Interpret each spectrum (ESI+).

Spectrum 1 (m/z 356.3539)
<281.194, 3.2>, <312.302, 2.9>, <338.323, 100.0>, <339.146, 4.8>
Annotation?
The ion is C22H46NO2+. Much of the strong signal is not assigned to this ion. RT 10.0 min.

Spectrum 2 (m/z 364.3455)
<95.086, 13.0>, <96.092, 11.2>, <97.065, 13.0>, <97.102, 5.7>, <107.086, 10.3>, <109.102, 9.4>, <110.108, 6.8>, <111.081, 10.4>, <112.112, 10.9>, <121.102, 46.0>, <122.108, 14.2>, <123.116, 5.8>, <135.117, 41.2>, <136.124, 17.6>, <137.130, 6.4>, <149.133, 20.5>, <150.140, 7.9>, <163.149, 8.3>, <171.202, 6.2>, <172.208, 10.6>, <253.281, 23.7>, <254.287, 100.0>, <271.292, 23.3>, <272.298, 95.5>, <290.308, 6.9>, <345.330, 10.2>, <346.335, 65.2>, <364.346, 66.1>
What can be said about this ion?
Losses from the precursor: H2O to 346.335. Fragments with one fitting formula: 163.149 C12H19+, 149.133 C11H17+, 135.117 C10H15+, 121.102 C9H13+, 112.112 C7H14N+, 111.081 C7H11O+, 109.102 C8H13+, 107.086 C8H11+, 97.102 C7H13+, 97.065 C6H9O+, 95.086 C7H11+. RT 10.0 min.

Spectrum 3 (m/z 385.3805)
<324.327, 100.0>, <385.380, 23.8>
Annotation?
The ion is C23H49N2O2+. This scan alone may not settle the call. RT 10.0 min.
Annotated peaks: 324.327 C21H42NO+ (loss of C2H7NO) | 385.380 C23H49N2O2+ (precursor)

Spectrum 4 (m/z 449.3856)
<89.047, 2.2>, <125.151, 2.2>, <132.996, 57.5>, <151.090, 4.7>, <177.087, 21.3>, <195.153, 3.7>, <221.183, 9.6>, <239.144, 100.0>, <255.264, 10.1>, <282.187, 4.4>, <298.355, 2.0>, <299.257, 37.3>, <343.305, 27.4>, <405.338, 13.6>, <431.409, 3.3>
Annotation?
The ion is C25H53O6+. This scan alone may not settle the call. Much of the strong signal is not assigned to this ion. RT 10.2 min.

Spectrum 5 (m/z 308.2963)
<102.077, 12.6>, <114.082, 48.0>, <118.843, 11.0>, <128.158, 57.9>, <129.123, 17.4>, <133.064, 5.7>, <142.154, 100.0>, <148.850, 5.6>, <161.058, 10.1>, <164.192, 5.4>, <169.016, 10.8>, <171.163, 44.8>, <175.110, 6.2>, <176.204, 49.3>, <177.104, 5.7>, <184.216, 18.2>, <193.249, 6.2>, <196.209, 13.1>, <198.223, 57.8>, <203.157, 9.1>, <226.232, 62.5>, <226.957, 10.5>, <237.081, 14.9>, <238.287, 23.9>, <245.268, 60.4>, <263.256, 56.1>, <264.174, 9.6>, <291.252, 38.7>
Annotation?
Best ion formula, uncertain: C20H38NO+. Much of the strong signal is not assigned to this ion. RT 10.2 min.

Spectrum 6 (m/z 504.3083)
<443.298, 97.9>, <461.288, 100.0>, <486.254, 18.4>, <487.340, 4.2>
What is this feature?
Best ion formula, uncertain: C23H48NNaO7P+. This scan alone may not settle the call. RT 9.6 min.

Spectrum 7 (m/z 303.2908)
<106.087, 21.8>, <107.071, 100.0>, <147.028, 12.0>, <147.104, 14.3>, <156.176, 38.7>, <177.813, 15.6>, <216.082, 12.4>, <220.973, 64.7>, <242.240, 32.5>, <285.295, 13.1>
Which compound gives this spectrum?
The ion is C18H39O3+. This scan alone may not settle the call. RT 10.1 min.

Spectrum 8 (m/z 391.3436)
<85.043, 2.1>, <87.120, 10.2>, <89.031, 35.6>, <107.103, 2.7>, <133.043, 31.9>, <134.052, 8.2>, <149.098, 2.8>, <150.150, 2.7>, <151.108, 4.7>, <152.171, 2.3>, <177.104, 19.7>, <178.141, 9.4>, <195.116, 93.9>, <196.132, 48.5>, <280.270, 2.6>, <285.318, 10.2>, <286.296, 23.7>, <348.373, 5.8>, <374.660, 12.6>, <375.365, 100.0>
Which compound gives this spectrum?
The ion is C22H47O5+. This scan alone may not settle the call. Much of the strong signal is not assigned to this ion. RT 9.5 min.

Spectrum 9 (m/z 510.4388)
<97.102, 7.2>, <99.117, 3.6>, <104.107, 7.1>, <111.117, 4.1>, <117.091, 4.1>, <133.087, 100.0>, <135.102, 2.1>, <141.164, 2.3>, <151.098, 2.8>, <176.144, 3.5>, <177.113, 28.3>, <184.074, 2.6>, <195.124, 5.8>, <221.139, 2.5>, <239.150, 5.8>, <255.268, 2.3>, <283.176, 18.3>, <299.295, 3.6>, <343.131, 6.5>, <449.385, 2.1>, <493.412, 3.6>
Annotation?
Tentatively CCCCCCCCCCCCCCCOCCOCCOCCOCCOCCOCCO or a related isomer (C27H56O7, [M+NH4]+). Class: Organooxygen compounds. RT 10.0 min.
Possible structures for C27H56O7 [M+NH4]+ (probability): 0.27 CCCCCCCCCCCCCCCOCCOCCOCCOCCOCCOCCO | 0.73 none of these
Annotated peaks: 97.102 C7H13+ | 111.117 C8H15+ | 117.091 C6H13O2+ | 195.124 C8H19O5+ | 239.150 C10H23O6+ | 283.176 C12H27O7+

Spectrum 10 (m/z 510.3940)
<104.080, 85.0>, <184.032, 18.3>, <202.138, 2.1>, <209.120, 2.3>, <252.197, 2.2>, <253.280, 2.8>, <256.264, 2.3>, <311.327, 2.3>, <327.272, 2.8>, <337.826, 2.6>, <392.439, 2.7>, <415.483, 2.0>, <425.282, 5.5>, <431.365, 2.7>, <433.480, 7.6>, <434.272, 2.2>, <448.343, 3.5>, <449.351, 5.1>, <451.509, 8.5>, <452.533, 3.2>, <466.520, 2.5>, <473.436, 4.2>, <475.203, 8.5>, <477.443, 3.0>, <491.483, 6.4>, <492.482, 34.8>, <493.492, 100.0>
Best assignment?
Best ion formula, uncertain: C26H57NO6P+. Much of the strong signal is not assigned to this ion. RT 10.2 min.

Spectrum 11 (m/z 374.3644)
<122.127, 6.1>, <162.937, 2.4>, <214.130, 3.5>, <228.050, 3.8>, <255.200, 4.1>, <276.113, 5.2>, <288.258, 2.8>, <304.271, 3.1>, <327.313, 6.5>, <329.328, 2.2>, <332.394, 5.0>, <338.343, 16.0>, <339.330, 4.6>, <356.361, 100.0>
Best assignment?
Best ion formula, uncertain: C22H48NO3+. Much of the strong signal is not assigned to this ion. RT 10.3 min.

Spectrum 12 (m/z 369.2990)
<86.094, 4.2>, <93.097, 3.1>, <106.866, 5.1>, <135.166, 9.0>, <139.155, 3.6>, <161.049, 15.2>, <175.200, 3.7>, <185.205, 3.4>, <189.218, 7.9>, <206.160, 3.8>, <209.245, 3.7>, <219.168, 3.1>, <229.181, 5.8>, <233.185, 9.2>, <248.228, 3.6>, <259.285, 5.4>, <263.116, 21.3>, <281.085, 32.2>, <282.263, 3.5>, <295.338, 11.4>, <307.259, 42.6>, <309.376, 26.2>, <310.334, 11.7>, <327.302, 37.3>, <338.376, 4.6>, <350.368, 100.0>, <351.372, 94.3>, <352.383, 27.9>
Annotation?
The ion is C20H42NaO4+. Another ion of the same compound would help confirm this. Much of the strong signal is not assigned to this ion. RT 9.8 min.

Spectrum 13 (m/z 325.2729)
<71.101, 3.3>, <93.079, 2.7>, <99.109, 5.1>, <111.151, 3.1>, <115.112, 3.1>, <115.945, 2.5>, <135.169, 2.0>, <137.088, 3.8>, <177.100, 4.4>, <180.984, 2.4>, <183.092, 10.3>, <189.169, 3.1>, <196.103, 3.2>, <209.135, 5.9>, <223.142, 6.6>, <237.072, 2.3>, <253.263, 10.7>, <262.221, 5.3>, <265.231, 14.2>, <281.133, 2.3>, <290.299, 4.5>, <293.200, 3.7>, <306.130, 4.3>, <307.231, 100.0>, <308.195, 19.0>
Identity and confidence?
The ion is C18H38NaO3+. Another ion of the same compound would help confirm this. Much of the strong signal is not assigned to this ion. RT 10.1 min.

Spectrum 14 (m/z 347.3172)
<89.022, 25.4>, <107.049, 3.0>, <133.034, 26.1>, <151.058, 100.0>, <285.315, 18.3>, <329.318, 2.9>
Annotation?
The ion is C20H43O4+. This scan alone may not settle the call. Much of the strong signal is not assigned to this ion. RT 9.8 min.

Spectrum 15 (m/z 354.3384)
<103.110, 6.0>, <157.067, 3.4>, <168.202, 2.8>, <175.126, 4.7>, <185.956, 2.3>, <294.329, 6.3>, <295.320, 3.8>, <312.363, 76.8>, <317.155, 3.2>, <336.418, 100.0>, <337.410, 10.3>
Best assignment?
Best ion formula, uncertain: C22H44NO2+. This scan alone may not settle the call. Much of the strong signal is not assigned to this ion. RT 10.1 min.

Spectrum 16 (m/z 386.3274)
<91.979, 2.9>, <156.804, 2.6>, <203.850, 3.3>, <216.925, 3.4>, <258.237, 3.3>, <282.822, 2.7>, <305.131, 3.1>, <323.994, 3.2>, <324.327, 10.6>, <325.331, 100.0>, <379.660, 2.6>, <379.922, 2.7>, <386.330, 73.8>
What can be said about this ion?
Best ion formula, uncertain: C22H44NO4+. This scan alone may not settle the call. RT 10.2 min.

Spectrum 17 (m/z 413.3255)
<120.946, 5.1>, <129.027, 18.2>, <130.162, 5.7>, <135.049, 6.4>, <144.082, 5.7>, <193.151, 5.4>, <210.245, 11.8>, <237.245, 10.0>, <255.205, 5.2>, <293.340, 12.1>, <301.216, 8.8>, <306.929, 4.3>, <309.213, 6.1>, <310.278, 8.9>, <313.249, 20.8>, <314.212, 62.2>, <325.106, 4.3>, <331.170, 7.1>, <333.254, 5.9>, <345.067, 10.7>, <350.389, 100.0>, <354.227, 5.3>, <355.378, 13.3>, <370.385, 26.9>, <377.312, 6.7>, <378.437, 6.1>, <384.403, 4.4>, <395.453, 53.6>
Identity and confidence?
The ion is C22H46NaO5+. Another ion of the same compound would help confirm this. Much of the strong signal is not assigned to this ion. RT 9.5 min.

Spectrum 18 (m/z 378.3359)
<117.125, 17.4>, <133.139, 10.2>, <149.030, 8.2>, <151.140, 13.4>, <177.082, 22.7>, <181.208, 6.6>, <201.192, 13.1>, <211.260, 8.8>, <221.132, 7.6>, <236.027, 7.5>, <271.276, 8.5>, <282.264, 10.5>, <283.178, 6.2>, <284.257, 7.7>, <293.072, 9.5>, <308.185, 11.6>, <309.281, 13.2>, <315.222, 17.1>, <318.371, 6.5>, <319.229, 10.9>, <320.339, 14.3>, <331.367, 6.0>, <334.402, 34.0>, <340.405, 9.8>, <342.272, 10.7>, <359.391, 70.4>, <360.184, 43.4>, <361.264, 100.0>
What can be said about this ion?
The ion is C22H45NNaO2+. Another ion of the same compound would help confirm this. Much of the strong signal is not assigned to this ion. RT 10.1 min.

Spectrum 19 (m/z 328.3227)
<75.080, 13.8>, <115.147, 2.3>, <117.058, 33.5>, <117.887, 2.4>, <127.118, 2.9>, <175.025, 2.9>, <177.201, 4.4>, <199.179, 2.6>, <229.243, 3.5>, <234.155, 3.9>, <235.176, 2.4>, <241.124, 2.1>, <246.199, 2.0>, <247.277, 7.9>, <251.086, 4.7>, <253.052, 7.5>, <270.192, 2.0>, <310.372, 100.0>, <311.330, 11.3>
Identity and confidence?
Best ion formula, uncertain: C20H42NO2+. Much of the strong signal is not assigned to this ion. RT 9.7 min.

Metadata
Sample origin: Homo sapiens
Acquired on: LTQ Orbitrap Velos
Material: cells
Time: 48 h
Treatment: viral protein NSP7 plasmid
Strain: HEK293T
Title: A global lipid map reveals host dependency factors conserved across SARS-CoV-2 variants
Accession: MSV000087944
